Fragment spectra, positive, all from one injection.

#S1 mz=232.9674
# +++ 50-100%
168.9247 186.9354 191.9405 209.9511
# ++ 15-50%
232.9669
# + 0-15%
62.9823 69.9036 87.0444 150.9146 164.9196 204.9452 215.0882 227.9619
Likely inorganic or metal-containing ion. Elutes at 1375 s.

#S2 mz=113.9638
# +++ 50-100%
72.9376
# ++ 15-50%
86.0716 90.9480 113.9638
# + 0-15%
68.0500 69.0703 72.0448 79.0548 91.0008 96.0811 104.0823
Reads as iron adduct ion (FeC2H4NO+). Elutes at 1363 s.

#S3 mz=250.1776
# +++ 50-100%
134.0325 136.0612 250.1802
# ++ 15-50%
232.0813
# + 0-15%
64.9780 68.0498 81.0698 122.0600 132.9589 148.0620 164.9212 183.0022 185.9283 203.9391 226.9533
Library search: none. No formula scored well. By mass alone: 148.0620 C6H6N5+, 81.0698 C6H9+, 68.0498 C4H6N+. Elutes at 1385 s.

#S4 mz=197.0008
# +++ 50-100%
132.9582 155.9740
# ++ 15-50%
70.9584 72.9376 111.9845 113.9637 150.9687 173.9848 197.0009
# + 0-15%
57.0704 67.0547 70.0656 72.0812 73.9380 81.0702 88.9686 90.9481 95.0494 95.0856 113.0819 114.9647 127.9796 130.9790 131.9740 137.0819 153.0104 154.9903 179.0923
Likely inorganic or metal-containing ion. Elutes at 1369 s.

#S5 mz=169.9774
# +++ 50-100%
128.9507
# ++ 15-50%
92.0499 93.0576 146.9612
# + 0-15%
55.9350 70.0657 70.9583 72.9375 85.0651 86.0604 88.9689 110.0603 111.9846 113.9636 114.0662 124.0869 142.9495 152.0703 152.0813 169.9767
Likely inorganic or metal-containing ion. Elutes at 1388 s.

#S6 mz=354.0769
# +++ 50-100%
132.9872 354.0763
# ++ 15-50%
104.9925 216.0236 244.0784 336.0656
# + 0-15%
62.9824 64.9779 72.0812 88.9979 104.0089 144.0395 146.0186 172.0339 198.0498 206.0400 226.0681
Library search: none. No formula scored well. Losses from the precursor: H2O to 336.0656. By mass alone: 72.0812 C4H10N+. Elutes at 1384 s.

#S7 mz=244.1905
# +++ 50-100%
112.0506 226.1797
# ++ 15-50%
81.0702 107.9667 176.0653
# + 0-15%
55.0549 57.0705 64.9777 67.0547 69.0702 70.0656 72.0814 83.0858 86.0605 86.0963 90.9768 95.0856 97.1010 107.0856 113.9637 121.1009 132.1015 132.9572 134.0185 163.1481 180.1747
Ion formula C13H26NO3+; adduct and structure open. Elutes at 1370 s.

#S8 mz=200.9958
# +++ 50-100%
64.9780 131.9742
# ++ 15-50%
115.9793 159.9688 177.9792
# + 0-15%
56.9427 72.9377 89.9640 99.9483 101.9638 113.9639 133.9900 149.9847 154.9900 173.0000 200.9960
Likely inorganic or metal-containing ion. Elutes at 1380 s.

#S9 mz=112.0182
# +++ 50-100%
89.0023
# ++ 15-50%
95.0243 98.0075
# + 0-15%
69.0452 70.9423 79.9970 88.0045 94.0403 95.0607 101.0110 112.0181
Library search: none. No formula scored well. Elutes at 1358 s.

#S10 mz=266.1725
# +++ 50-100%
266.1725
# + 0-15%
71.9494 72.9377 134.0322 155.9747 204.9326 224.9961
Ion formula C13H25NNaO3+; adduct and structure open. This ion alone may not settle the call. Elutes at 1370 s.

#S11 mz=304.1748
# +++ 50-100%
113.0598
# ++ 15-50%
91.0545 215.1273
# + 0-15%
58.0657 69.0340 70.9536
Likely C=C(C)C(=O)OCCOCCOCCOC(=O)C(=C)C (C14H22O6, [M+NH4]+). Class: Carboxylic acids and derivatives. Elutes at 1392 s.
Candidates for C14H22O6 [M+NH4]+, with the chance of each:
  C=C(C)C(=O)OCCOCCOCCOC(=O)C(=C)C, p=0.74
  other, p=0.26
Annotated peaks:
  69.0340: C4H5O+
  91.0545: C7H7+
  113.0598: C6H9O2+
  215.1273: C11H19O4+ (C3H7NO2 lost)

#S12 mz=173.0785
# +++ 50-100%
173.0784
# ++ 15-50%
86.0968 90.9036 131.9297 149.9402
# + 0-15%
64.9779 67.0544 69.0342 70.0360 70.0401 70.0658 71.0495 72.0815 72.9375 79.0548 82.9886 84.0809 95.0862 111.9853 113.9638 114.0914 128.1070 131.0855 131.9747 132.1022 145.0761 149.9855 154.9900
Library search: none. No formula scored well. By mass alone: 70.0401 C2H4N3+. Elutes at 1384 s.

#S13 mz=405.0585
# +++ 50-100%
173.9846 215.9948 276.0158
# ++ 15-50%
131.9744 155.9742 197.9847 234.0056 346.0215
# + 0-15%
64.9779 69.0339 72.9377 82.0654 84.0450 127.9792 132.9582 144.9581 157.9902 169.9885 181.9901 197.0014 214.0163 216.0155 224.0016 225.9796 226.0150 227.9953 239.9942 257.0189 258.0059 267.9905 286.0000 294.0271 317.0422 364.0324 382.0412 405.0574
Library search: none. Formula candidates: C12H20N2NaO8P2+ (score 0.08, explains 87%). Losses from the precursor: C5H7NO3 to 276.0158. Elutes at 1360 s.

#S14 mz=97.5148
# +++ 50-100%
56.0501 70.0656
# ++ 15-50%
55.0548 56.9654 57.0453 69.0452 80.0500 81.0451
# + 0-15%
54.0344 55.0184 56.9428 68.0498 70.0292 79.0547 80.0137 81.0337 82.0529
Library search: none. No formula scored well. Elutes at 1375 s.

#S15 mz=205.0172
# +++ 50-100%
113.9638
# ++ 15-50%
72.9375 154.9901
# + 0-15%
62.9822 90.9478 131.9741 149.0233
Likely inorganic or metal-containing ion. Elutes at 1383 s.

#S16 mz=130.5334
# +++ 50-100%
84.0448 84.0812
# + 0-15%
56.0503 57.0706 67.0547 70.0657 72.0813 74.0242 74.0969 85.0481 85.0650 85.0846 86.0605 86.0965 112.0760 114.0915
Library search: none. No formula scored well. Elutes at 1362 s.

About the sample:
Mass spectrometer: Q Exactive Plus
Method: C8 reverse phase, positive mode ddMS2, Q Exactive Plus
Run type: blank
Project: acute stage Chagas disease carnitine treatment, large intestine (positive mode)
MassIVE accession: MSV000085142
